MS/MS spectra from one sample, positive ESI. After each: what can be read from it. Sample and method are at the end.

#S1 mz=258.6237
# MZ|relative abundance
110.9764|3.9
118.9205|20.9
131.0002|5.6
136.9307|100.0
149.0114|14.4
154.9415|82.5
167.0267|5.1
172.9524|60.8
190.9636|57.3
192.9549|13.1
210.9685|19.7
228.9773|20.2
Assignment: Likely inorganic or metal-containing ion. Elutes at 6.3 min.

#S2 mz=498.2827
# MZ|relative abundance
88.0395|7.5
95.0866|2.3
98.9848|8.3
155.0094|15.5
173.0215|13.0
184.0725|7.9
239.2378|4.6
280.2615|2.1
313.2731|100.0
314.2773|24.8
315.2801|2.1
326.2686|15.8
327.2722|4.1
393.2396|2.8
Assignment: Likely the lipid LPS 16:0 (C22H44NO9P, [M+H]+). Elutes at 6.3 min.
Peak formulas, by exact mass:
- m/z 88.0395 C3H6NO2+
- m/z 98.9848 H4O4P+
- m/z 155.0094 C3H8O5P+
- m/z 173.0215 C3H10O6P+
- m/z 184.0725 C5H15NO4P+
- m/z 239.2378 C16H31O+
- m/z 313.2731 C19H37O3+ (C3H8NO6P lost)
- m/z 326.2686 C19H36NO3+ (C3H9O6P lost)

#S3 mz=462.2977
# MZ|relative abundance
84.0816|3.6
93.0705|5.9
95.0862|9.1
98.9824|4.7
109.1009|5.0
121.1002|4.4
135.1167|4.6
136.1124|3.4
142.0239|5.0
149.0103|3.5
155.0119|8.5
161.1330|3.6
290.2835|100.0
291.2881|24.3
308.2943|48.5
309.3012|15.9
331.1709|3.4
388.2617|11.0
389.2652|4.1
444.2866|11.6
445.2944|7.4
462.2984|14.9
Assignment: Likely the lipid LPE O-18:3 (C23H44NO6P, [M+H]+). Elutes at 6.4 min.
Peak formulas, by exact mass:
- m/z 93.0705 C7H9+
- m/z 95.0862 C7H11+
- m/z 109.1009 C8H13+
- m/z 121.1002 C9H13+
- m/z 135.1167 C10H15+
- m/z 290.2835 C20H36N+ (C3H9O6P lost)
- m/z 308.2943 C20H38NO+ (C3H7O5P lost)
- m/z 388.2617 C20H39NO4P+ (C3H6O2 lost)
- m/z 444.2866 C23H43NO5P+ (H2O lost)
- m/z 462.2984 C23H45NO6P+ (precursor)

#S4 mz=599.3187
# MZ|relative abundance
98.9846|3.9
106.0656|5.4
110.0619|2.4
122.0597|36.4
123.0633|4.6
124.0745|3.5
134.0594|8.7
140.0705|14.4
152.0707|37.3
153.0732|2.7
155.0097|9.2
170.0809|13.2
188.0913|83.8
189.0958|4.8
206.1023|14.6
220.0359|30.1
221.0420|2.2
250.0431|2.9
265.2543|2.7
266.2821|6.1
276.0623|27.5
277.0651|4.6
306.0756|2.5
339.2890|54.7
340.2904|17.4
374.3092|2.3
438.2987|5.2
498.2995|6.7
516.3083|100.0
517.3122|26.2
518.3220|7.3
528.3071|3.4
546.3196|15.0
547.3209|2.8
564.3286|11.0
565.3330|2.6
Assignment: Ion formula C27H52O12P+; adduct and structure open. A better scan would help confirm this. Elutes at 6.4 min.

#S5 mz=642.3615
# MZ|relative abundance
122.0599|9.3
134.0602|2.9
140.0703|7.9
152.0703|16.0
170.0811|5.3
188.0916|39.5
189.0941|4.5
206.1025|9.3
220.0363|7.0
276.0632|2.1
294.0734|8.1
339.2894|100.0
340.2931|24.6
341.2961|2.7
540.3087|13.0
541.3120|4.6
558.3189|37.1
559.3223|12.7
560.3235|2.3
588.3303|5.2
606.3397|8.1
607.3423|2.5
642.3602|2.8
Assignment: Fragments with one fitting formula: 170.0811 C8H12NO3+, 152.0703 C8H10NO2+, 140.0703 C7H10NO2+, 122.0599 C7H8NO+. Elutes at 6.4 min.

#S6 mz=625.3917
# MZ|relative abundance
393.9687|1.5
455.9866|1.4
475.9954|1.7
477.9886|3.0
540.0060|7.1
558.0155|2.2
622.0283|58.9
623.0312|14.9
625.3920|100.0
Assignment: Best ion formula, uncertain: C34H57O10+. The call may need more than this one scan. Elutes at 6.7 min.

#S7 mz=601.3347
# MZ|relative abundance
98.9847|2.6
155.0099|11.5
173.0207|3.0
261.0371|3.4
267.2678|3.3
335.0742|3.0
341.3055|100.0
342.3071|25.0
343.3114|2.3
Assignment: Likely the lipid LPI 18:0 (C27H53O12P, [M+H]+). Elutes at 6.9 min.
Peak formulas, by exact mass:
- m/z 155.0099 C3H8O5P+
- m/z 341.3055 C21H41O3+

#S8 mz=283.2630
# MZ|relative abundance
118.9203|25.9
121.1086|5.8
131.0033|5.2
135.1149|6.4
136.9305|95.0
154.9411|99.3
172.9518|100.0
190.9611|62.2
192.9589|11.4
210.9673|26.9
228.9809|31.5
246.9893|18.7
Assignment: Ion formula C18H35O2+; adduct and structure open. A better scan would help confirm this. Some main peaks are unassigned, so the spectrum may be mixed. Elutes at 7.0 min.

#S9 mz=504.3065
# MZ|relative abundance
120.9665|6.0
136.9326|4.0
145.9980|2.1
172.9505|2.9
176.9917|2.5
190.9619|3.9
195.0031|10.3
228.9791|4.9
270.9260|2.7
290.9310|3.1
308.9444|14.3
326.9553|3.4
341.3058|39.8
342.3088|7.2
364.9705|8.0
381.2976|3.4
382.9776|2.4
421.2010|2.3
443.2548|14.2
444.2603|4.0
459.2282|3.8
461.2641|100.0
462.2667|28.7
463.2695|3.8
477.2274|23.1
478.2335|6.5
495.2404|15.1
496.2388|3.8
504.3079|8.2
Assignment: Likely the lipid LPE 18:0 (C23H48NO7P, [M+Na]+). A better scan would help confirm this. Elutes at 7.1 min.
Peak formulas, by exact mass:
- m/z 195.0031 C3H9NaO6P+
- m/z 341.3058 C21H41O3+ (C2H7NNaO4P lost)
- m/z 443.2548 C21H41NaO6P+ (C2H7NO lost)
- m/z 461.2641 C21H43NaO7P+ (C2H5N lost)
- m/z 504.3079 C23H48NNaO7P+ (precursor)

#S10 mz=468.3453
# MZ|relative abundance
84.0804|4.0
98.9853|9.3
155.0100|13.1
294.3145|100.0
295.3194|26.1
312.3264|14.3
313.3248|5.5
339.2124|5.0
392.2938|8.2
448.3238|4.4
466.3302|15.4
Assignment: Likely the lipid LPE O-18:0 (C23H50NO6P, [M+H]+). Elutes at 7.2 min.
Peak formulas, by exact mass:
- m/z 155.0100 C3H8O5P+
- m/z 294.3145 C20H40N+ (C3H11O6P lost)
- m/z 312.3264 C20H42NO+ (C3H9O5P lost)
- m/z 392.2938 C20H43NO4P+ (C3H8O2 lost)

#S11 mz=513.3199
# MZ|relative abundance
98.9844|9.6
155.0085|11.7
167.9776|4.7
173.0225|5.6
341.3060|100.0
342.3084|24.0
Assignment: Likely the lipid LPG 18:0 (C24H49O9P, [M+H]+). Elutes at 7.3 min.
Peak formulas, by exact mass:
- m/z 98.9844 H4O4P+
- m/z 341.3060 C21H41O3+ (C3H9O6P lost)

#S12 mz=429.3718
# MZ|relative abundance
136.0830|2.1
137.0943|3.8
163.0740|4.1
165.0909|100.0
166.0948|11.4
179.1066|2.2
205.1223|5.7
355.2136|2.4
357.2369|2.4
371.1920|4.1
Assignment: Ranked ion formulas (unconfirmed): C29H49O2+, score 0.41. Elutes at 7.4 min.

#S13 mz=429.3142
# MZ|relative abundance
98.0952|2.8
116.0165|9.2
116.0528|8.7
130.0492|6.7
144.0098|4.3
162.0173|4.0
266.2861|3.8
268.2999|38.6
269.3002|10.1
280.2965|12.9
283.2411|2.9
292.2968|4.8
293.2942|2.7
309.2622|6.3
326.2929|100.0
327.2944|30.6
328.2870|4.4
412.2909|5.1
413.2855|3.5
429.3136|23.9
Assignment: Likely formula C23H44N2O3S ([M+H]+, ion C23H45N2O3S+). Class: Carboxylic acids and derivatives. Elutes at 8.6 min.
Peak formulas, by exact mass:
- m/z 116.0165 C4H6NOS+
- m/z 116.0528 C5H10NS+
- m/z 130.0492 C5H8NO3+
- m/z 268.2999 C18H38N+ (C5H7NO3S lost)
- m/z 429.3136 C23H45N2O3S+ (precursor)
Chance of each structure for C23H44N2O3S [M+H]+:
- CCCCCCCCCCCCCCCCCC1NC(C(=O)NCC(=O)O)CS1 (in silico), p=0.10
- CCCCCCCCC=CCCCCCCCCNC(CS)C(=O)NCC(=O)O (in silico), p=0.07
- not listed, p=0.83

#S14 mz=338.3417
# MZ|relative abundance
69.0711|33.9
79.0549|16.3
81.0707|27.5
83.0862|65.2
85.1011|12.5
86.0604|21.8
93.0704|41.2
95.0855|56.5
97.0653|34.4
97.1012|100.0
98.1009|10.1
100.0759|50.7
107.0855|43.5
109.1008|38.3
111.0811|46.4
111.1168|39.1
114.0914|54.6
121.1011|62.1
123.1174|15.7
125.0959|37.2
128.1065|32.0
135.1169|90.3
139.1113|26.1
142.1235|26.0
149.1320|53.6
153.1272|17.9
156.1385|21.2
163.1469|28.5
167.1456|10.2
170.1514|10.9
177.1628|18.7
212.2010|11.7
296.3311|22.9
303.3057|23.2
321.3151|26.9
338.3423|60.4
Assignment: Likely formula C22H43NO ([M+H]+, ion C22H44NO+). Class: Fatty Acyls. Elutes at 9.3 min.
Peak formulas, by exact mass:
- m/z 79.0549 C6H7+
- m/z 81.0707 C6H9+
- m/z 83.0862 C6H11+
- m/z 85.1011 C6H13+
- m/z 86.0604 C4H8NO+
- m/z 93.0704 C7H9+
- m/z 95.0855 C7H11+
- m/z 97.0653 C6H9O+
- m/z 97.1012 C7H13+
- m/z 100.0759 C5H10NO+
- m/z 107.0855 C8H11+
- m/z 109.1008 C8H13+
- m/z 111.0811 C7H11O+
- m/z 111.1168 C8H15+
- m/z 114.0914 C6H12NO+
- m/z 121.1011 C9H13+
- m/z 123.1174 C9H15+
- m/z 125.0959 C8H13O+
- m/z 128.1065 C7H14NO+
- m/z 135.1169 C10H15+
- m/z 139.1113 C9H15O+ (C13H29N lost)
- m/z 142.1235 C8H16NO+ (C14H28 lost)
- m/z 149.1320 C11H17+ (C11H27NO lost)
- m/z 153.1272 C10H17O+ (C12H27N lost)
- m/z 156.1385 C9H18NO+ (C13H26 lost)
- m/z 177.1628 C13H21+ (C9H23NO lost)
- m/z 212.2010 C13H26NO+ (C9H18 lost)
- m/z 296.3311 C20H42N+ (C2H2O lost)
- m/z 303.3057 C22H39+ (H2O + NH3 lost)
- m/z 321.3151 C22H41O+ (NH3 lost)
- m/z 338.3423 C22H44NO+ (precursor)

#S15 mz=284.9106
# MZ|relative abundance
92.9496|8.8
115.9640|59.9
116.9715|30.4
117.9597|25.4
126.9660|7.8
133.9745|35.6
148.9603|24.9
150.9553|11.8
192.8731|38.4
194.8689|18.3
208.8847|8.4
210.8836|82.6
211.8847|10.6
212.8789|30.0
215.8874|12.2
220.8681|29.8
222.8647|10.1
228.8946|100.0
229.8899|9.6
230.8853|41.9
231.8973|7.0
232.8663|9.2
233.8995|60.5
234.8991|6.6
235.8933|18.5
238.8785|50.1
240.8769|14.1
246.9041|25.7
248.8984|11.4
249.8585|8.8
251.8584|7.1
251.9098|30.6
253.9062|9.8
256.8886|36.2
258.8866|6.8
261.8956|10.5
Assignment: Likely inorganic or metal-containing ion. Elutes at 10.5 min.

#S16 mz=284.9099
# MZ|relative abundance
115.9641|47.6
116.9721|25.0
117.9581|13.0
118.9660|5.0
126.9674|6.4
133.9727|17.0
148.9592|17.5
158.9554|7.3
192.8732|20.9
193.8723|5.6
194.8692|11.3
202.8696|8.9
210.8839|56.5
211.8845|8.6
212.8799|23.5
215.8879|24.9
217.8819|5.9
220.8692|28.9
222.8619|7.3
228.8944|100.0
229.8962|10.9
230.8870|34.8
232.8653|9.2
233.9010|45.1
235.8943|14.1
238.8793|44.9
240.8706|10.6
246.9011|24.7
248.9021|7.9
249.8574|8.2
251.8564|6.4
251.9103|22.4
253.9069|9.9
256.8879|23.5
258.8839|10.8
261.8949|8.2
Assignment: Likely inorganic or metal-containing ion. Elutes at 10.9 min.

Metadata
Species: Mus musculus
Instrument: impact
Preparation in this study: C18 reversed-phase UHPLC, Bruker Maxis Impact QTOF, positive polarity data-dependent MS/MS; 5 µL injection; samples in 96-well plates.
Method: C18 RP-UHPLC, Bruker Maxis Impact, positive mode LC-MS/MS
Keywords: GNPS, Metabolomics, mus musculus
Repository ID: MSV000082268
